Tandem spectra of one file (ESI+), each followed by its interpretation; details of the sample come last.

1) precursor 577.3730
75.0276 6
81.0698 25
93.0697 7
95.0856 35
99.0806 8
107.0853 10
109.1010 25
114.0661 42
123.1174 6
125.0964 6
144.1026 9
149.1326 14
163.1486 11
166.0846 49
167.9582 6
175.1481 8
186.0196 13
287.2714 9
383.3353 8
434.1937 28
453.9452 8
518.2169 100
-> Tentative composition C33H53O8+. Elutes at 297 s.

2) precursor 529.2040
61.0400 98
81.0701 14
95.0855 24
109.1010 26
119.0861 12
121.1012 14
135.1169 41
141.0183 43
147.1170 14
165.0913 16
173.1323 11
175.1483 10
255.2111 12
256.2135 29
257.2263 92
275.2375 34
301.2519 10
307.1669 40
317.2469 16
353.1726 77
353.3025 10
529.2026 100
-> Tentative composition C26H34NaO10+. Elutes at 292 s.
Peak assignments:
  m/z 529.2026 precursor
  m/z 353.1726 C20H26NaO4+
  m/z 307.1669 C19H24NaO2+
  m/z 275.2375 C19H31O+
  m/z 257.2263 C19H29+
  m/z 255.2111 C19H27+
  m/z 175.1483 C13H19+
  m/z 173.1323 C13H17+
  m/z 165.0913 C10H13O2+
  m/z 147.1170 C11H15+
  m/z 141.0183 C6H5O4+
  m/z 135.1169 C10H15+
  m/z 121.1012 C9H13+
  m/z 119.0861 C9H11+
  m/z 109.1010 C8H13+
  m/z 95.0855 C7H11+
  m/z 81.0701 C6H9+

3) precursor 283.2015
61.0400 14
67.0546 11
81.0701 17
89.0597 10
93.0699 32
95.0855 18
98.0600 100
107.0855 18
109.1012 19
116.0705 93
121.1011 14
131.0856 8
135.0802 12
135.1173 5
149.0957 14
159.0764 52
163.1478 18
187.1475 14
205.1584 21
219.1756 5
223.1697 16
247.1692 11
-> Likely formula C15H26N2O3 ([M+H]+, ion C15H27N2O3+). A better scan would help confirm this. Elutes at 287 s.
Peak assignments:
  m/z 223.1697 C14H23O2+
  m/z 205.1584 C14H21O+
  m/z 187.1475 C14H19+
  m/z 163.1478 C12H19+
  m/z 159.0764 C6H11N2O3+
  m/z 149.0957 C10H13O+
  m/z 135.1173 C10H15+
  m/z 135.0802 C9H11O+
  m/z 131.0856 C10H11+
  m/z 121.1011 C9H13+
  m/z 116.0705 C5H10NO2+
  m/z 109.1012 C8H13+
  m/z 107.0855 C8H11+
  m/z 98.0600 C5H8NO+
  m/z 95.0855 C7H11+
  m/z 93.0699 C7H9+
  m/z 81.0701 C6H9+
  m/z 67.0546 C5H7+

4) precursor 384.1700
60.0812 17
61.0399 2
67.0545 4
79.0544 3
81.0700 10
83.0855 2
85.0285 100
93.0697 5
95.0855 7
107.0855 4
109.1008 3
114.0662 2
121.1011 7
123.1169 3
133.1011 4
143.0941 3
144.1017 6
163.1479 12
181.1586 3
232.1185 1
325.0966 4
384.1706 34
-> Formula candidates: C24H22N3O2+ (score 0.60, explains 100%). The first would be C24H21N3O2 as [M+H]+. Under C24H22N3O2+: fragments: 121.1011 C9H13+, 95.0855 C7H11+, 93.0697 C7H9+, 85.0285 C4H5O2+, 81.0700 C6H9+, 67.0545 C5H7+, 60.0812 C3H10N+. Elutes at 285 s.

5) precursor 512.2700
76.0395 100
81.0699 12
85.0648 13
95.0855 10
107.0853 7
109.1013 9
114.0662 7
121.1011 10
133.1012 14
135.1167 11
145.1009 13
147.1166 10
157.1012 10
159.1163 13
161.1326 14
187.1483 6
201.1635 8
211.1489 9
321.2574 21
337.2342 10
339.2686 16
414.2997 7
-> Likely formula C26H41NO7S ([M+H]+, ion C26H42NO7S+). Likely class: Steroids and steroid derivatives. Elutes at 286 s.
Candidates, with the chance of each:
  27% CC(CCC(=O)NCC(=O)O)C1CCC2C3CC=C4CC(OS(=O)(=O)O)CCC4(C)C3CCC12C as [M+H]+
  5% CC(CCC(=O)NCC(=O)O)C1CCC2C3C(O)CC4CC(OS(=O)(=O)O)CCC4(C)C3CCC12C as [M+H-H2O]+
  68% other
Peak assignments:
  m/z 414.2997 C26H40NO3+
  m/z 339.2686 C24H35O+
  m/z 321.2574 C24H33+
  m/z 211.1489 C16H19+
  m/z 201.1635 C15H21+
  m/z 187.1483 C14H19+
  m/z 161.1326 C12H17+
  m/z 159.1163 C12H15+
  m/z 157.1012 C12H13+
  m/z 147.1166 C11H15+
  m/z 145.1009 C11H13+
  m/z 135.1167 C10H15+
  m/z 133.1012 C10H13+
  m/z 121.1011 C9H13+
  m/z 109.1013 C8H13+
  m/z 107.0853 C8H11+
  m/z 95.0855 C7H11+
  m/z 85.0648 C5H9O+
  m/z 81.0699 C6H9+
  m/z 76.0395 C2H6NO2+

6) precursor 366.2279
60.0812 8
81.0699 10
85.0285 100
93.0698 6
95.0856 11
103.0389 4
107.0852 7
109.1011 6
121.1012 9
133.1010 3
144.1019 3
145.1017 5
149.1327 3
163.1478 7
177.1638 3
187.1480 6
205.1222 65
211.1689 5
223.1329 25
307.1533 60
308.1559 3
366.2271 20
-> Tentative composition C20H32NO5+. Elutes at 288 s.
Peak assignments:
  m/z 366.2271 precursor
  m/z 307.1533 C17H23O5+
  m/z 223.1329 C13H19O3+
  m/z 211.1689 C13H23O2+
  m/z 205.1222 C13H17O2+
  m/z 187.1480 C14H19+
  m/z 163.1478 C12H19+
  m/z 145.1017 C11H13+
  m/z 121.1012 C9H13+
  m/z 109.1011 C8H13+
  m/z 107.0852 C8H11+
  m/z 103.0389 C4H7O3+
  m/z 95.0856 C7H11+
  m/z 93.0698 C7H9+
  m/z 85.0285 C4H5O2+
  m/z 81.0699 C6H9+
  m/z 60.0812 C3H10N+

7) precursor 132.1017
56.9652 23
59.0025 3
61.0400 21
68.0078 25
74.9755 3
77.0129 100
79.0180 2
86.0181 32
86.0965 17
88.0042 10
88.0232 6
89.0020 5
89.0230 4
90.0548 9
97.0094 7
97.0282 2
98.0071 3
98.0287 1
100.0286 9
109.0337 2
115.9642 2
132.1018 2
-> Likely formula C6H13NO2 ([M+H]+, ion C6H14NO2+). Much of the strong signal is not assigned to this ion. Elutes at 290 s.

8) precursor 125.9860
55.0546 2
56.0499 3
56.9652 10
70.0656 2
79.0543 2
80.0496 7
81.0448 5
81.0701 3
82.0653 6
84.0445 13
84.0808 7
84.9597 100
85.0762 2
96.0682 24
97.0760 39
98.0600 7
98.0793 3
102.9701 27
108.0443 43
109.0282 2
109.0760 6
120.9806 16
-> Unknown. Elutes at 283 s.

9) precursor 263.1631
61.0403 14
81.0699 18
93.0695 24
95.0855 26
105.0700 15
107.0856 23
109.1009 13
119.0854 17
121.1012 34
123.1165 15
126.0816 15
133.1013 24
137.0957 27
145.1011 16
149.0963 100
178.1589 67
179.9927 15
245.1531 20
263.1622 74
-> Tentative composition C16H23O3+. Elutes at 296 s.
Peak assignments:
  m/z 263.1622 precursor
  m/z 245.1531 C16H21O2+
  m/z 149.0963 C10H13O+
  m/z 145.1011 C11H13+
  m/z 137.0957 C9H13O+
  m/z 133.1013 C10H13+
  m/z 123.1165 C9H15+
  m/z 121.1012 C9H13+
  m/z 119.0854 C9H11+
  m/z 109.1009 C8H13+
  m/z 107.0856 C8H11+
  m/z 105.0700 C8H9+
  m/z 95.0855 C7H11+
  m/z 93.0695 C7H9+
  m/z 81.0699 C6H9+

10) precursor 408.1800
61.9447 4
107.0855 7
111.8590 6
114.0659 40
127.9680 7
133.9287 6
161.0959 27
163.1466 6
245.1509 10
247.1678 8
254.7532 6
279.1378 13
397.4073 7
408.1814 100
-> Tentative composition C19H31NNaO5S+. Another ion of the same compound would help confirm this. Elutes at 294 s.

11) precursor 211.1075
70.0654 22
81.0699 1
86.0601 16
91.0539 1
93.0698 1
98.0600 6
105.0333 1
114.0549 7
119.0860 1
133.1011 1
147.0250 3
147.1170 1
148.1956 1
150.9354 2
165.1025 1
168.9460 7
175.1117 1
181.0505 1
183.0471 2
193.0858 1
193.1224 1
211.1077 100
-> [M+H]+ of C10H14N2O3; a weak lead is Cyclic-Pro-hyp, O=C1C2CC(O)CN2C(=O)C2CCCN12 or something close to it. Likely class: Carboxylic acids and derivatives. Elutes at 298 s.
Candidates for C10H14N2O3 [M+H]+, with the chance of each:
  58% Cyclic-Pro-hyp, O=C1C2CC(O)CN2C(=O)C2CCCN12
  42% other
Peak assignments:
  m/z 211.1077 precursor
  m/z 165.1025 C9H13N2O+
  m/z 114.0549 C5H8NO2+
  m/z 105.0333 C7H5O+
  m/z 98.0600 C5H8NO+
  m/z 93.0698 C7H9+
  m/z 91.0539 C7H7+
  m/z 86.0601 C4H8NO+
  m/z 70.0654 C4H8N+

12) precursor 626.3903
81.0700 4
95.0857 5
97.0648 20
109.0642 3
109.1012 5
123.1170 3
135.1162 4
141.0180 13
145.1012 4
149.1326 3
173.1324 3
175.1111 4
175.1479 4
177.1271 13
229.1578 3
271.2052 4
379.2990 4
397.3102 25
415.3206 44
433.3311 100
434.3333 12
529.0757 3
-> Tentative composition C33H56NO10+. Elutes at 285 s.
Peak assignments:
  m/z 433.3311 C27H45O4+
  m/z 415.3206 C27H43O3+
  m/z 397.3102 C27H41O2+
  m/z 177.1271 C12H17O+
  m/z 141.0180 C6H5O4+
  m/z 135.1162 C10H15+
  m/z 109.1012 C8H13+
  m/z 97.0648 C6H9O+
  m/z 95.0857 C7H11+
  m/z 81.0700 C6H9+

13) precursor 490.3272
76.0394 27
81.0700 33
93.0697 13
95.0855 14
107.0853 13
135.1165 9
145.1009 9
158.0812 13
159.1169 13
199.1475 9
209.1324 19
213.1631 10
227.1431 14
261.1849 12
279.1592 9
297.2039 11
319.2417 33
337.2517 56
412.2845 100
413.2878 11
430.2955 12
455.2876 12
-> Tentative composition C27H44N3O5+. Elutes at 285 s.
Peak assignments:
  m/z 430.2955 C26H40NO4+
  m/z 412.2845 C26H38NO3+
  m/z 337.2517 C24H33O+
  m/z 319.2417 C24H31+
  m/z 297.2039 C15H27N3O3+•
  m/z 279.1592 C16H23O4+
  m/z 261.1849 C17H25O2+
  m/z 227.1431 C16H19O+
  m/z 213.1631 C16H21+
  m/z 209.1324 C16H17+
  m/z 199.1475 C15H19+
  m/z 159.1169 C12H15+
  m/z 158.0812 C7H12NO3+
  m/z 145.1009 C11H13+
  m/z 135.1165 C10H15+
  m/z 107.0853 C8H11+
  m/z 95.0855 C7H11+
  m/z 93.0697 C7H9+
  m/z 81.0700 C6H9+
  m/z 76.0394 C2H6NO2+

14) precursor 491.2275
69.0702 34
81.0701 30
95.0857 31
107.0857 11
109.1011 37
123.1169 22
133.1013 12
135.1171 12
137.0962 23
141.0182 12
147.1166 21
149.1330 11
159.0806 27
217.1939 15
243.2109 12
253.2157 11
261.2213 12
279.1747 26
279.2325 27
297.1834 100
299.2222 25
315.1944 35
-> Likely formula C26H34O9 ([M+H]+, ion C26H35O9+). Elutes at 292 s.
Candidates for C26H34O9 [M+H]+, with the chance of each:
  33% 4-Ketoretinoic acid glucuronide, CC(C=CC1=C(C)C(=O)CCC1(C)C)=CC=CC(C)=CC(=O)OC1OC(C(=O)O)C(O)C(O)C1O
  11% 4-Oxo-9-cis-retinoyl-beta-glucuronide, CC(C=CC1=C(C)CCC(=O)C1(C)C)=CC=CC(C)=CC(=O)OC1OC(C(=O)O)C(O)C(O)C1O
  56% other
Peak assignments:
  m/z 315.1944 C20H27O3+
  m/z 297.1834 C20H25O2+
  m/z 279.2325 C18H31O2+
  m/z 279.1747 C20H23O+
  m/z 261.2213 C18H29O+
  m/z 253.2157 C16H29O2+
  m/z 243.2109 C18H27+
  m/z 159.0806 C11H11O+
  m/z 149.1330 C11H17+
  m/z 147.1166 C11H15+
  m/z 141.0182 C6H5O4+
  m/z 137.0962 C9H13O+
  m/z 135.1171 C10H15+
  m/z 133.1013 C10H13+
  m/z 123.1169 C9H15+
  m/z 109.1011 C8H13+
  m/z 107.0857 C8H11+
  m/z 95.0857 C7H11+
  m/z 81.0701 C6H9+
  m/z 69.0702 C5H9+

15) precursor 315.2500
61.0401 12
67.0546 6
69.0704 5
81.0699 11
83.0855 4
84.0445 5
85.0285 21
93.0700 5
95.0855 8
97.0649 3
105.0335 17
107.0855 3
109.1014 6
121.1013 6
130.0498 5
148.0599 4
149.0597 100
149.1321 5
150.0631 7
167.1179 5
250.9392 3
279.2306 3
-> Fragments with one fitting formula: 109.1014 C8H13+, 95.0855 C7H11+, 85.0285 C4H5O2+, 81.0699 C6H9+, 67.0546 C5H7+. Elutes at 289 s.

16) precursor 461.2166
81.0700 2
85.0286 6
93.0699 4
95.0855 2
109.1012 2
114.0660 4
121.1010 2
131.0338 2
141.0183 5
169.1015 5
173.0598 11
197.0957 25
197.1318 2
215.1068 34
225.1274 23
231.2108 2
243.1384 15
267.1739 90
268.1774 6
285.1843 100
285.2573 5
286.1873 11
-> Likely formula C25H32O8 ([M+H]+, ion C25H33O8+). Elutes at 291 s.
Peak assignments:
  m/z 285.1843 C19H25O2+
  m/z 267.1739 C19H23O+
  m/z 243.1384 C16H19O2+
  m/z 225.1274 C16H17O+
  m/z 215.1068 C14H15O2+
  m/z 197.0957 C14H13O+
  m/z 173.0598 C11H9O2+
  m/z 169.1015 C13H13+
  m/z 141.0183 C6H5O4+
  m/z 85.0286 C4H5O2+

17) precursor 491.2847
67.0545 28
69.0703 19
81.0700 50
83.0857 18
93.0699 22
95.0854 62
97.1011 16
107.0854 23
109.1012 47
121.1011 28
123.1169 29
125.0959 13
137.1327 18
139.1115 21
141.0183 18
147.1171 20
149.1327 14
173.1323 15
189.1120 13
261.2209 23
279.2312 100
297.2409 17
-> Likely formula C24H42O10 ([M+H]+, ion C24H43O10+). Likely class: Fatty Acyls. Elutes at 289 s.
Candidates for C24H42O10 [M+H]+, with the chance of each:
  10% 9-Hydroxy-10-O-glucuronoside-12Z-octadecenoate, CCCCCC=CCC(OC1OC(C(=O)O)C(O)C(O)C1O)C(O)CCCCCCCC(=O)O
  8% 12-Hydroxy-13-O-glucuronoside-octadec-9Z-enoate, CCCCCC(O)C(CC=CCCCCCCCC(=O)O)OC1OC(C(=O)O)C(O)C(O)C1O
  8% 12-O-Glucuronoside-13-hydroxyoctadec-9Z-enoate, CCCCCC(OC1OC(C(=O)O)C(O)C(O)C1O)C(O)CC=CCCCCCCCC(=O)O
  74% other
Peak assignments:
  m/z 297.2409 C18H33O3+
  m/z 279.2312 C18H31O2+
  m/z 261.2209 C18H29O+
  m/z 189.1120 C9H17O4+
  m/z 173.1323 C13H17+
  m/z 149.1327 C11H17+
  m/z 147.1171 C11H15+
  m/z 141.0183 C6H5O4+
  m/z 139.1115 C9H15O+
  m/z 137.1327 C10H17+
  m/z 125.0959 C8H13O+
  m/z 123.1169 C9H15+
  m/z 121.1011 C9H13+
  m/z 109.1012 C8H13+
  m/z 107.0854 C8H11+
  m/z 97.1011 C7H13+
  m/z 95.0854 C7H11+
  m/z 93.0699 C7H9+
  m/z 83.0857 C6H11+
  m/z 81.0700 C6H9+
  m/z 69.0703 C5H9+
  m/z 67.0545 C5H7+

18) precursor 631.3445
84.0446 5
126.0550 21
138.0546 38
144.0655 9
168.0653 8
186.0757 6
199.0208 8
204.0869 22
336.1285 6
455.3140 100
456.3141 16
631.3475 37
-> Likely formula C33H52O10 ([M+Na]+, ion C33H52NaO10+). Likely class: Steroids and steroid derivatives. Another ion of the same compound would help confirm this. Elutes at 293 s.
Peak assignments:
  m/z 631.3475 precursor
  m/z 455.3140 C27H44NaO4+
  m/z 199.0208 C6H8NaO6+

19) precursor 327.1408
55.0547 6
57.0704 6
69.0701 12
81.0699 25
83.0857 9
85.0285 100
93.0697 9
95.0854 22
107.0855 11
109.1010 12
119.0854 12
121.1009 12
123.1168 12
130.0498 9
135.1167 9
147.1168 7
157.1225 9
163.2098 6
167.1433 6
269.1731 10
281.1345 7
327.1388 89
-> Fragments with one fitting formula: 167.1433 C11H19O+, 157.1225 C9H17O2+, 147.1168 C11H15+, 135.1167 C10H15+, 130.0498 C5H8NO3+, 123.1168 C9H15+, 121.1009 C9H13+, 119.0854 C9H11+, 109.1010 C8H13+, 107.0855 C8H11+, 95.0854 C7H11+, 93.0697 C7H9+, 85.0285 C4H5O2+, 83.0857 C6H11+, 81.0699 C6H9+, 69.0701 C5H9+, 57.0704 C4H9+, 55.0547 C4H7+. Formula candidates: C11H23N2O9+ (score 0.32, explains 96%); C14H24NaO7+ (score 0.14, explains 88%). Elutes at 290 s.

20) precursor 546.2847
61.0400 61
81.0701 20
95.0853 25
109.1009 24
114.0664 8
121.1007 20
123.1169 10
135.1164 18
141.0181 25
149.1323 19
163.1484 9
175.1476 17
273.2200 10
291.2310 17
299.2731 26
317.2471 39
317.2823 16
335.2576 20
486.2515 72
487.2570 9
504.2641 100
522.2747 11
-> Fragments with one fitting formula: 163.1484 C12H19+, 149.1323 C11H17+, 135.1164 C10H15+, 123.1169 C9H15+, 121.1007 C9H13+, 109.1009 C8H13+, 95.0853 C7H11+, 81.0701 C6H9+. Elutes at 289 s.

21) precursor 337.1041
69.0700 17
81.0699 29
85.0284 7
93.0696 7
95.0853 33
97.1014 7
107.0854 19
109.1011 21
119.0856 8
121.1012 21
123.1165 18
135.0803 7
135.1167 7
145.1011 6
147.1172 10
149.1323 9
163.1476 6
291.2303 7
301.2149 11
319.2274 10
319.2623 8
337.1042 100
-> Tentative composition C18H18NaO5+. Elutes at 292 s.
Peak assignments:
  m/z 337.1042 precursor
  m/z 147.1172 C11H15+
  m/z 145.1011 C11H13+
  m/z 135.1167 C10H15+
  m/z 135.0803 C9H11O+
  m/z 121.1012 C9H13+
  m/z 119.0856 C9H11+
  m/z 109.1011 C8H13+
  m/z 107.0854 C8H11+
  m/z 97.1014 C7H13+
  m/z 95.0853 C7H11+
  m/z 93.0696 C7H9+
  m/z 85.0284 C4H5O2+
  m/z 81.0699 C6H9+
  m/z 69.0700 C5H9+

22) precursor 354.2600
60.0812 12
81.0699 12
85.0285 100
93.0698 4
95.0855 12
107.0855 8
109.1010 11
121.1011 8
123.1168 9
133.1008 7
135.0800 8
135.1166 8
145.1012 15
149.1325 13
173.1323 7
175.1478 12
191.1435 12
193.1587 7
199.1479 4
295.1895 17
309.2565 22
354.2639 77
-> Fragments with one fitting formula: 149.1325 C11H17+, 145.1012 C11H13+, 135.1166 C10H15+, 133.1008 C10H13+, 123.1168 C9H15+, 121.1011 C9H13+, 109.1010 C8H13+, 107.0855 C8H11+, 95.0855 C7H11+, 85.0285 C4H5O2+, 81.0699 C6H9+, 60.0812 C3H10N+. Often a marker: 85.0285 (the acylcarnitine marker); isomers are possible. Elutes at 289 s.

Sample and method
Organism: Homo sapiens
Acquired on: Q Exactive
Preparation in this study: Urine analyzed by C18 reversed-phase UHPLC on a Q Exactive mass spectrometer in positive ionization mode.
Clinical group: healthy
Method: C18 RP-UHPLC positive mode, Q Exactive
Material: urine
Data set: SEED Grants - - Urine
Accession: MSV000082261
